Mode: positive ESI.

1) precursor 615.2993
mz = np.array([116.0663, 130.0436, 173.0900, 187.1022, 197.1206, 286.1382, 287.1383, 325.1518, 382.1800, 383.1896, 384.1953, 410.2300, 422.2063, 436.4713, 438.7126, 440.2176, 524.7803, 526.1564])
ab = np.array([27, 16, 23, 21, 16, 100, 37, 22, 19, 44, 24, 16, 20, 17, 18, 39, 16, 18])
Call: No confident formula. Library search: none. Elutes at 181 s.

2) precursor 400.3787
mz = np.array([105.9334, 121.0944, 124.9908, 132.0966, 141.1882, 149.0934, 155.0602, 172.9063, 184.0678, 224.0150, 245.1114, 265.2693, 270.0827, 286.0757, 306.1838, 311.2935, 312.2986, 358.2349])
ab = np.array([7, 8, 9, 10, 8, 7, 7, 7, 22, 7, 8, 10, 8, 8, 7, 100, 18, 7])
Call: Tentative composition C24H50NO3+. Elutes at 489 s.
Peak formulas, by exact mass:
311.2935 C20H39O2+ (loss of C4H11NO)

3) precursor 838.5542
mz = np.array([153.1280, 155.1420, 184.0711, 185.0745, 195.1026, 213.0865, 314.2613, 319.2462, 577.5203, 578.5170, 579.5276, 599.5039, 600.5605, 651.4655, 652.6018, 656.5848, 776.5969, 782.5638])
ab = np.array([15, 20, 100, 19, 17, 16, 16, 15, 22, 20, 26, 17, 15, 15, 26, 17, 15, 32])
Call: Tentative composition C46H81NO10P+. A better scan would help confirm this. Elutes at 493 s.
Peak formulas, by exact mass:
153.1280 C10H17O+
155.1420 C10H19O+
195.1026 C11H15O3+
213.0865 C7H18O5P+
319.2462 C17H35O5+
599.5039 C39H67O4+
652.6018 C44H78NO2+
782.5638 C44H81NO8P+ (loss of C2O2)

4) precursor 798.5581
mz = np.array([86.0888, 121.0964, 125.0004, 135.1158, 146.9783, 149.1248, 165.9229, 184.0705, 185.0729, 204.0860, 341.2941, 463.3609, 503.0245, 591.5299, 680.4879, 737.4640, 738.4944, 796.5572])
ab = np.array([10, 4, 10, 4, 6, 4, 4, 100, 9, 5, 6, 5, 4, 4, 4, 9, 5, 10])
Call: Tentative composition C44H81NO9P+. Elutes at 558 s.

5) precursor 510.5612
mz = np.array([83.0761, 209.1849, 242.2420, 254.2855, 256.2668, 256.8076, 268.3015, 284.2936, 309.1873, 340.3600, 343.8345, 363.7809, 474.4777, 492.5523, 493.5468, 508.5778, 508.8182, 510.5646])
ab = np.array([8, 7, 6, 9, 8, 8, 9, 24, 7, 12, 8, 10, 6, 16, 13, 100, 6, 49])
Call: Tentative composition C34H72NO+. Elutes at 640 s.

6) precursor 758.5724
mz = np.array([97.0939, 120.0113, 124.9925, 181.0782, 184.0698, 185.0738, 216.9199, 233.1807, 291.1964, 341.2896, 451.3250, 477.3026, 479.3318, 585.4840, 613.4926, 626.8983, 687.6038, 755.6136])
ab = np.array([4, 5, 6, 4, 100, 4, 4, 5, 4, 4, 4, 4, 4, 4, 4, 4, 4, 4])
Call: Composition C42H81NO8P+; not identified further. Elutes at 770 s.

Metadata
Organism listed for the study: Homo sapiens
Instrument: maXis
Study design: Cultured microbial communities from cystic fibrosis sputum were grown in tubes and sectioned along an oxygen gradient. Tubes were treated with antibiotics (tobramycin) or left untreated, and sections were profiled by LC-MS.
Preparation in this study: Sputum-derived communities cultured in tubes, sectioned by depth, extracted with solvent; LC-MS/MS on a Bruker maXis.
Treatment: tobramycin
Material: sputum culture section
Dataset: 3D WinCF Tubes
